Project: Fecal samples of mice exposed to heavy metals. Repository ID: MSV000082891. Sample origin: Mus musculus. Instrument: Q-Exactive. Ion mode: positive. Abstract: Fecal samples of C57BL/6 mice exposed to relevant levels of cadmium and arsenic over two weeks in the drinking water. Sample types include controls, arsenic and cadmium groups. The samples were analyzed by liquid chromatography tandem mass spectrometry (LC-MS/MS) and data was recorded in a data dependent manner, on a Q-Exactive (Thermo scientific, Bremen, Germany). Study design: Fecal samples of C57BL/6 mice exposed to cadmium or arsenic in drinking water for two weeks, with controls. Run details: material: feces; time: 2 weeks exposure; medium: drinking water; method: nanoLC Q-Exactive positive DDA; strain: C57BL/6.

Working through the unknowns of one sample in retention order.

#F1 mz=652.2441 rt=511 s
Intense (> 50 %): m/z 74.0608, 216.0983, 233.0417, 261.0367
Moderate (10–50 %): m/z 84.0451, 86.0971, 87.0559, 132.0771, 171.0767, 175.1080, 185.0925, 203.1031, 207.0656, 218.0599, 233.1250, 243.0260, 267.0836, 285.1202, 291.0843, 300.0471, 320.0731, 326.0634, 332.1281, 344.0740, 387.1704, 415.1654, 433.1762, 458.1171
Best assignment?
Small ions: 171.0767 C7H11N2O3+, 87.0559 C3H7N2O+, 86.0971 C5H12N+, 84.0451 C4H6NO+, 74.0608 C3H8NO+. Often a marker: 84.0451 (glutamate or glutamine fragment); isomers are possible.

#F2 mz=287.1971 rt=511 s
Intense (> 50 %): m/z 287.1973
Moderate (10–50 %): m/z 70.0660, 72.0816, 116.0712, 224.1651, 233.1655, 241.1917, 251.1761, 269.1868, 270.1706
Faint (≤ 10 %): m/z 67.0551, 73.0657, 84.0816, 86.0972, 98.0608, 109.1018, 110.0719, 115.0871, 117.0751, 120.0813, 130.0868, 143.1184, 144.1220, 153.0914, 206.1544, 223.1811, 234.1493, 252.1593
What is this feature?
Tentatively the lipid FA 10:2;O3 amide of putrescine (C14H26N2O4, [M+H]+). Confidence 0.74.
Assigned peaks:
- 287.1973 = C14H27N2O4+ precursor
- 270.1706 = C14H24NO4+
- 269.1868 = C14H25N2O3+
- 251.1761 = C14H23N2O2+
- 241.1917 = C13H25N2O2+
- 234.1493 = C14H20NO2+
- 233.1655 = C14H21N2O+
- 224.1651 = C13H22NO2+
- 223.1811 = C13H23N2O+
- 206.1544 = C13H20NO+
- 153.0914 = C9H13O2+
- 143.1184 = C7H15N2O+
- 130.0868 = C6H12NO2+
- 120.0813 = C8H10N+
- 116.0712 = C5H10NO2+
- 115.0871 = C5H11N2O+
- 109.1018 = C8H13+
- 98.0608 = C5H8NO+
- 86.0972 = C5H12N+
- 84.0816 = C5H10N+
- 73.0657 = C4H9O+
- 72.0816 = C4H10N+
- 70.0660 = C4H8N+
- 67.0551 = C5H7+

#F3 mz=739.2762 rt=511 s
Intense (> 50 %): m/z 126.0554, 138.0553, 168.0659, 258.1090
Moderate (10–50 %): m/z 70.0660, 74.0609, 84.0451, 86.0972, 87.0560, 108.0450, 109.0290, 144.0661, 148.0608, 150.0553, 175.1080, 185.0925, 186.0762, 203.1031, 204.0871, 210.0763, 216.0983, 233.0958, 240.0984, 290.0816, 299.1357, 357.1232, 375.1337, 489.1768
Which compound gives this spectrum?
Ion formula probably C27H47N8O12S2+. This scan alone may not settle the call. Confidence 0.79.
Assigned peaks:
- 258.1090 = C10H16N3O5+
- 240.0984 = C10H14N3O4+
- 216.0983 = C8H14N3O4+
- 210.0763 = C10H12NO4+
- 204.0871 = C8H14NO5+
- 203.1031 = C8H15N2O4+
- 186.0762 = C8H12NO4+
- 185.0925 = C8H13N2O3+
- 175.1080 = C7H15N2O3+
- 168.0659 = C8H10NO3+
- 150.0553 = C8H8NO2+
- 148.0608 = C5H10NO4+
- 144.0661 = C6H10NO3+
- 138.0553 = C7H8NO2+
- 126.0554 = C6H8NO2+
- 109.0290 = C6H5O2+
- 108.0450 = C6H6NO+
- 87.0560 = C3H7N2O+
- 86.0972 = C5H12N+
- 84.0451 = C4H6NO+
- 74.0609 = C3H8NO+
- 70.0660 = C4H8N+

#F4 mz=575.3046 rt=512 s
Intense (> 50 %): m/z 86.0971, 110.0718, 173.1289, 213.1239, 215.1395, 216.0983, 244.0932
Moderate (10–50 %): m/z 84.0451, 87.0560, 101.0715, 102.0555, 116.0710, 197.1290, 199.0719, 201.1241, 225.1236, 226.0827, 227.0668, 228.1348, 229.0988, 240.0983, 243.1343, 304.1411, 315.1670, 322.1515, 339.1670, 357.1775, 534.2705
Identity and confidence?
Ion formula probably C24H43N6O10+. Confidence 0.57.
Assigned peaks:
- 244.0932 = C9H14N3O5+
- 243.1343 = C11H19N2O4+
- 240.0983 = C10H14N3O4+
- 229.0988 = C13H13N2O2+
- 228.1348 = C10H18N3O3+
- 227.0668 = C9H11N2O5+
- 226.0827 = C9H12N3O4+
- 225.1236 = C11H17N2O3+
- 216.0983 = C8H14N3O4+
- 215.1395 = C10H19N2O3+
- 213.1239 = C10H17N2O3+
- 201.1241 = C9H17N2O3+
- 199.0719 = C8H11N2O4+
- 197.1290 = C10H17N2O2+
- 173.1289 = C8H17N2O2+
- 116.0710 = C5H10NO2+
- 110.0718 = C5H8N3+
- 102.0555 = C4H8NO2+
- 101.0715 = C4H9N2O+
- 87.0560 = C3H7N2O+
- 86.0971 = C5H12N+
- 84.0451 = C4H6NO+

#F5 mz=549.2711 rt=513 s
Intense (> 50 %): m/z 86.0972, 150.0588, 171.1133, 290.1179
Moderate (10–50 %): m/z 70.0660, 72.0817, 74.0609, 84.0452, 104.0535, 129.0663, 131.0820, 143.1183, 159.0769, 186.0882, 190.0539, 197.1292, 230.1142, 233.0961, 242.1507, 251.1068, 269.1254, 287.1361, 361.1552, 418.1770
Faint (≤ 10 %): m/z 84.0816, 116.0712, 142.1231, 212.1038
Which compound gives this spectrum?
Small ions: 159.0769 C6H11N2O3+, 131.0820 C5H11N2O2+, 129.0663 C5H9N2O2+, 116.0712 C5H10NO2+, 86.0972 C5H12N+, 84.0816 C5H10N+, 84.0452 C4H6NO+, 74.0609 C3H8NO+, 72.0817 C4H10N+, 70.0660 C4H8N+. Often a marker: 86.0972 (leucine or isoleucine immonium), 70.0660 (proline immonium); isomers are possible.

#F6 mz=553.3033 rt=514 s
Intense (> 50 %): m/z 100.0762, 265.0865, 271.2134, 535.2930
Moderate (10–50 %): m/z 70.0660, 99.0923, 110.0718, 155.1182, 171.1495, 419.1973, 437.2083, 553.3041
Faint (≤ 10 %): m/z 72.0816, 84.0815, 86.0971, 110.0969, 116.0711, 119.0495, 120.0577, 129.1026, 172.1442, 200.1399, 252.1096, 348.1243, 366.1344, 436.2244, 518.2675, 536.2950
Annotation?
Mass differences fit H2O to 535.2930. Small ions: 116.0711 C5H10NO2+, 110.0718 C5H8N3+, 100.0762 C5H10NO+, 99.0923 C5H11N2+, 86.0971 C5H12N+, 84.0815 C5H10N+, 70.0660 C4H8N+. Often a marker: 110.0718 (histidine immonium); isomers are possible. Ranked ion formulas (unconfirmed): C30H41N4O6+ (91% of fragment height).

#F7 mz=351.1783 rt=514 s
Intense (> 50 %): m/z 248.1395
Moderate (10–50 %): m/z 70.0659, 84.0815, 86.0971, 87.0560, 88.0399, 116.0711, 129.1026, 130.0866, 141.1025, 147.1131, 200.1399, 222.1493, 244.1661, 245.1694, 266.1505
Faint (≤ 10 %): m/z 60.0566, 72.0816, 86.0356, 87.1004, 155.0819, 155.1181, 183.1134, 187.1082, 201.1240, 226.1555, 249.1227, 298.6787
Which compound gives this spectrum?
Small ions: 147.1131 C6H15N2O2+, 116.0711 C5H10NO2+, 88.0399 C3H6NO2+, 87.0560 C3H7N2O+, 86.0971 C5H12N+, 84.0815 C5H10N+, 72.0816 C4H10N+, 70.0659 C4H8N+. Often a marker: 86.0971 (leucine or isoleucine immonium), 84.0815 (lysine or pipecolate immonium), 70.0659 (proline immonium); isomers are possible. Ranked ion formulas (unconfirmed): C15H23N6O4+ (96% of fragment height).

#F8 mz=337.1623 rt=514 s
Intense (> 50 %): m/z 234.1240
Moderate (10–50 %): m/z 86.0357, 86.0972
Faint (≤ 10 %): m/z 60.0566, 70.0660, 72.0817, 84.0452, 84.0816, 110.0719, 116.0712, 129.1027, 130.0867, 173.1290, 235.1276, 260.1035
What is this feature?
Reads as metal adduct ion. Confidence 0.54.

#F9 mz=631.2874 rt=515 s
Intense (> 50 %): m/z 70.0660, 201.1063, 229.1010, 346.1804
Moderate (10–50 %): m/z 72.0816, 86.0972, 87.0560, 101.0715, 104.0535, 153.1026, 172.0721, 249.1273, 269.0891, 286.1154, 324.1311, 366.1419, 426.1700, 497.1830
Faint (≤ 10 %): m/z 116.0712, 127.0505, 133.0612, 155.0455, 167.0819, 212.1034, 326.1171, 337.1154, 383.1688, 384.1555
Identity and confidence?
Small ions: 172.0721 C6H10N3O3+, 155.0455 C6H7N2O3+, 127.0505 C5H7N2O2+, 116.0712 C5H10NO2+, 101.0715 C4H9N2O+, 87.0560 C3H7N2O+, 86.0972 C5H12N+, 72.0816 C4H10N+, 70.0660 C4H8N+. Often a marker: 86.0972 (leucine or isoleucine immonium), 70.0660 (proline immonium); isomers are possible.

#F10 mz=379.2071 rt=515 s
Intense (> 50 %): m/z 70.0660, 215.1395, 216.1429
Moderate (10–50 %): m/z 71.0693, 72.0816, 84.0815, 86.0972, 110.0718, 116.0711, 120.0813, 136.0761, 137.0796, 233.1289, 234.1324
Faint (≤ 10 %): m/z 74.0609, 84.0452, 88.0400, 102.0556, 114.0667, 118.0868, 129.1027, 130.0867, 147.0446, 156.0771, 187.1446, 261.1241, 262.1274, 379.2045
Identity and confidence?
Small ions: 120.0813 C8H10N+, 116.0711 C5H10NO2+, 110.0718 C5H8N3+, 86.0972 C5H12N+, 84.0815 C5H10N+, 72.0816 C4H10N+, 70.0660 C4H8N+. Often a marker: 120.0813 (phenylalanine immonium), 86.0972 (leucine or isoleucine immonium), 70.0660 (proline immonium); isomers are possible.

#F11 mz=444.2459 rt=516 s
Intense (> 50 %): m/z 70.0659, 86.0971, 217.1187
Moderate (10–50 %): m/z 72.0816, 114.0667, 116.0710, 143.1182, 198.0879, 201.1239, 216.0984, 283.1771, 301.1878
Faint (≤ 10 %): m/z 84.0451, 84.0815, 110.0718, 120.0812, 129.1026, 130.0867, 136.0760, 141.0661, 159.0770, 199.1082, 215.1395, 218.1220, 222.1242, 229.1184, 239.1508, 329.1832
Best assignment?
Ion C19H34N5O7+, likely [M+H]+ of C19H33N5O7; structure open. Confidence 0.75.
Assigned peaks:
- 329.1832 = C14H25N4O5+
- 301.1878 = C13H25N4O4+
- 222.1242 = C11H16N3O2+
- 217.1187 = C9H17N2O4+
- 216.0984 = C8H14N3O4+
- 201.1239 = C9H17N2O3+
- 199.1082 = C9H15N2O3+
- 198.0879 = C8H12N3O3+
- 159.0770 = C6H11N2O3+
- 143.1182 = C7H15N2O+
- 141.0661 = C6H9N2O2+
- 136.0760 = C8H10NO+
- 129.1026 = C6H13N2O+
- 120.0812 = C8H10N+
- 116.0710 = C5H10NO2+
- 114.0667 = C4H8N3O+
- 86.0971 = C5H12N+
- 84.0815 = C5H10N+
- 72.0816 = C4H10N+
- 70.0659 = C4H8N+

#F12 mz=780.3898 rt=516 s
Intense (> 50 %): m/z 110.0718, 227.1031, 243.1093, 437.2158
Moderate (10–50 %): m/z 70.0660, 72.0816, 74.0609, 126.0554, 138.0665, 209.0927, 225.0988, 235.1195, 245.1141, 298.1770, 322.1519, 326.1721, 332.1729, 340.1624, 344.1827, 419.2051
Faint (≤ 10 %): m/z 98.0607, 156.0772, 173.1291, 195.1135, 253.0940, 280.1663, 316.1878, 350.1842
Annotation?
Ion formula probably C34H54N9O12+. Confidence 0.69.
Chance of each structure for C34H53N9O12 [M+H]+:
- 16% CC(=O)NC(C(=O)NC(C(=O)NC(C(=O)N1CCCC1C(=O)N1CCCC1C(=O)NC(Cc1cnc[nH]1)C(=O)NC(CO)C(=O)O)C(C)C)C(C)O)C(C)O (in silico)
- 84% other
Assigned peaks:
- 344.1827 = C15H26N3O6+
- 326.1721 = C15H24N3O5+
- 316.1878 = C14H26N3O5+
- 298.1770 = C14H24N3O4+
- 280.1663 = C14H22N3O3+
- 227.1031 = C10H15N2O4+
- 209.0927 = C10H13N2O3+
- 195.1135 = C10H15N2O2+
- 173.1291 = C8H17N2O2+
- 156.0772 = C6H10N3O2+
- 138.0665 = C6H8N3O+
- 126.0554 = C6H8NO2+
- 110.0718 = C5H8N3+
- 98.0607 = C5H8NO+
- 74.0609 = C3H8NO+
- 72.0816 = C4H10N+
- 70.0660 = C4H8N+

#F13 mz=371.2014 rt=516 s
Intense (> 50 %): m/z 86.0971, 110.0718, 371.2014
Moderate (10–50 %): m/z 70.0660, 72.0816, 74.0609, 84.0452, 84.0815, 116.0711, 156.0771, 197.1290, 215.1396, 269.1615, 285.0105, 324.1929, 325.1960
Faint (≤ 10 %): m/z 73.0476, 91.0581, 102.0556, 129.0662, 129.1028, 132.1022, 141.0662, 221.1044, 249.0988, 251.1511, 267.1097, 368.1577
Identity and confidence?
Mass differences fit CH2O2 to 325.1960. Small ions: 156.0771 C6H10N3O2+, 141.0662 C6H9N2O2+, 129.1028 C6H13N2O+, 129.0662 C5H9N2O2+, 116.0711 C5H10NO2+, 110.0718 C5H8N3+, 102.0556 C4H8NO2+, 86.0971 C5H12N+, 84.0815 C5H10N+, 84.0452 C4H6NO+, 74.0609 C3H8NO+, 72.0816 C4H10N+, 70.0660 C4H8N+. Often a marker: 110.0718 (histidine immonium), 86.0971 (leucine or isoleucine immonium), 84.0452 (glutamate or glutamine fragment); isomers are possible.

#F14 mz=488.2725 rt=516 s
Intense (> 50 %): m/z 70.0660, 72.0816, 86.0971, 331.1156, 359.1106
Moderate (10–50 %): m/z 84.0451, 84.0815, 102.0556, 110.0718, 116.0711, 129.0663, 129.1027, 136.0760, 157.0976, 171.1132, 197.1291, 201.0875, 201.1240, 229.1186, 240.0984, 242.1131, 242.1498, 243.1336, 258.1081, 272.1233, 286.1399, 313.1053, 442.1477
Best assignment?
Ion C21H38N5O8+, likely [M+H]+ of C21H37N5O8; structure open. This scan alone may not settle the call. Confidence 0.92.
Assigned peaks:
- 331.1156 = C13H19N2O8+
- 313.1053 = C13H17N2O7+
- 286.1399 = C12H20N3O5+
- 243.1336 = C9H17N5O3+•
- 240.0984 = C10H14N3O4+
- 229.1186 = C10H17N2O4+
- 201.1240 = C9H17N2O3+
- 201.0875 = C8H13N2O4+
- 197.1291 = C10H17N2O2+
- 171.1132 = C8H15N2O2+
- 157.0976 = C7H13N2O2+
- 136.0760 = C8H10NO+
- 129.1027 = C6H13N2O+
- 129.0663 = C5H9N2O2+
- 116.0711 = C5H10NO2+
- 110.0718 = C5H8N3+
- 102.0556 = C4H8NO2+
- 86.0971 = C5H12N+
- 84.0815 = C5H10N+
- 84.0451 = C4H6NO+
- 72.0816 = C4H10N+
- 70.0660 = C4H8N+

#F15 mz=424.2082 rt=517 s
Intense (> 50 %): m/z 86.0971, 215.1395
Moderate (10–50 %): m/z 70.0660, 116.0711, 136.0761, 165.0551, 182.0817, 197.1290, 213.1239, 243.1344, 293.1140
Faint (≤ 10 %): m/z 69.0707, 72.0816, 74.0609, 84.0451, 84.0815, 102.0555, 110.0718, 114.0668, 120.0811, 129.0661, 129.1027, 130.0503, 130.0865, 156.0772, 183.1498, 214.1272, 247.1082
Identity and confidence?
[M+H]+ of C20H29N3O7; a weak lead is Glu-Leu-Tyr, CC(C)CC(NC(=O)C(N)CCC(=O)O)C(=O)NC(Cc1ccc(O)cc1)C(=O)O or something close to it. Likely class: Polypeptides. Confidence 0.52.
Chance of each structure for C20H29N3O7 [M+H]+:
- 7% Glu-Leu-Tyr, CC(C)CC(NC(=O)C(N)CCC(=O)O)C(=O)NC(Cc1ccc(O)cc1)C(=O)O
- 5% Leu-Glu-Tyr, CC(C)CC(N)C(=O)NC(CCC(=O)O)C(=O)NC(Cc1ccc(O)cc1)C(=O)O
- 4% Glu-Ile-Tyr, CCC(C)C(NC(=O)C(N)CCC(=O)O)C(=O)NC(Cc1ccc(O)cc1)C(=O)O
- 3% Ile-Glu-Tyr, CCC(C)C(N)C(=O)NC(CCC(=O)O)C(=O)NC(Cc1ccc(O)cc1)C(=O)O
- 81% other
Assigned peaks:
- 293.1140 = C14H17N2O5+
- 247.1082 = C13H15N2O3+
- 243.1344 = C11H19N2O4+
- 215.1395 = C10H19N2O3+
- 213.1239 = C10H17N2O3+
- 197.1290 = C10H17N2O2+
- 182.0817 = C9H12NO3+
- 165.0551 = C9H9O3+
- 136.0761 = C8H10NO+
- 129.1027 = C6H13N2O+
- 129.0661 = C5H9N2O2+
- 116.0711 = C5H10NO2+
- 110.0718 = C5H8N3+
- 102.0555 = C4H8NO2+
- 86.0971 = C5H12N+
- 84.0815 = C5H10N+
- 84.0451 = C4H6NO+
- 72.0816 = C4H10N+
- 70.0660 = C4H8N+

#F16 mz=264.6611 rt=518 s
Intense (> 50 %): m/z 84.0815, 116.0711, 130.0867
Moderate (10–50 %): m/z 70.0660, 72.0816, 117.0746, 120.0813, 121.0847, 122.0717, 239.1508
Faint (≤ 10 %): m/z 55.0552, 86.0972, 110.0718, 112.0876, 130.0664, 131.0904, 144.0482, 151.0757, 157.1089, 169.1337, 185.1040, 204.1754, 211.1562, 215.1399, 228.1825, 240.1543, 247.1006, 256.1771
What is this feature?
Unassigned.

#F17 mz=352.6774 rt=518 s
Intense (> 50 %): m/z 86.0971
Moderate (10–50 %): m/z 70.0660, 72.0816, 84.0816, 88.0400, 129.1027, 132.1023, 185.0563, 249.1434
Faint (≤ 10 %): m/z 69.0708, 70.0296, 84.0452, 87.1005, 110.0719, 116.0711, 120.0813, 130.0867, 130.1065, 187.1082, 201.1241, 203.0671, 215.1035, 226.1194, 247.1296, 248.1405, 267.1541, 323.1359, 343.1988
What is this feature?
Small ions: 120.0813 C8H10N+, 116.0711 C5H10NO2+, 88.0400 C3H6NO2+, 86.0971 C5H12N+, 84.0816 C5H10N+, 72.0816 C4H10N+, 70.0660 C4H8N+, 69.0708 C5H9+. Often a marker: 86.0971 (leucine or isoleucine immonium), 84.0816 (lysine or pipecolate immonium), 70.0660 (proline immonium); isomers are possible.

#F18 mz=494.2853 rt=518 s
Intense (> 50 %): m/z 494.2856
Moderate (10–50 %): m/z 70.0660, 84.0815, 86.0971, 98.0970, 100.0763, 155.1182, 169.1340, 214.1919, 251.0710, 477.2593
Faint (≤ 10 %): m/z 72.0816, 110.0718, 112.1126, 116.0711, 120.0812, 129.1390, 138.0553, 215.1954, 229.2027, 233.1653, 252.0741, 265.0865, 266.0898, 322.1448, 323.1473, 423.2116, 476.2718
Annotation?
Mass differences fit NH3 to 477.2593. Small ions: 129.1390 C7H17N2+, 120.0812 C8H10N+, 116.0711 C5H10NO2+, 112.1126 C7H14N+, 110.0718 C5H8N3+, 100.0763 C5H10NO+, 98.0970 C6H12N+, 86.0971 C5H12N+, 84.0815 C5H10N+, 72.0816 C4H10N+, 70.0660 C4H8N+. Often a marker: 120.0812 (phenylalanine immonium), 110.0718 (histidine immonium), 86.0971 (leucine or isoleucine immonium); isomers are possible. Ranked ion formulas (unconfirmed): C20H40N5O9+ (92% of fragment height).

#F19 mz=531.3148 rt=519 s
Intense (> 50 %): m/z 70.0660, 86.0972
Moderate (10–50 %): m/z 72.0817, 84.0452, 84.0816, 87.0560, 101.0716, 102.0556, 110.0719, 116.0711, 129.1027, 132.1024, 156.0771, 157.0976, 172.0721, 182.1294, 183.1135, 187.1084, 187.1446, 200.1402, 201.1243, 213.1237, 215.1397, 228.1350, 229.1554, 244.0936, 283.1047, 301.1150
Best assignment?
Ion C23H43N6O8+, likely [M+H]+ of C23H42N6O8; structure open. This scan alone may not settle the call. Confidence 0.85.
Assigned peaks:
- 301.1150 = C11H17N4O6+
- 283.1047 = C11H15N4O5+
- 244.0936 = C9H14N3O5+
- 229.1554 = C11H21N2O3+
- 228.1350 = C10H18N3O3+
- 215.1397 = C10H19N2O3+
- 213.1237 = C10H17N2O3+
- 201.1243 = C9H17N2O3+
- 200.1402 = C9H18N3O2+
- 187.1446 = C9H19N2O2+
- 187.1084 = C8H15N2O3+
- 183.1135 = C9H15N2O2+
- 182.1294 = C9H16N3O+
- 172.0721 = C6H10N3O3+
- 157.0976 = C7H13N2O2+
- 156.0771 = C6H10N3O2+
- 132.1024 = C6H14NO2+
- 129.1027 = C6H13N2O+
- 116.0711 = C5H10NO2+
- 110.0719 = C5H8N3+
- 102.0556 = C4H8NO2+
- 101.0716 = C4H9N2O+
- 87.0560 = C3H7N2O+
- 86.0972 = C5H12N+
- 84.0816 = C5H10N+
- 84.0452 = C4H6NO+
- 72.0817 = C4H10N+
- 70.0660 = C4H8N+
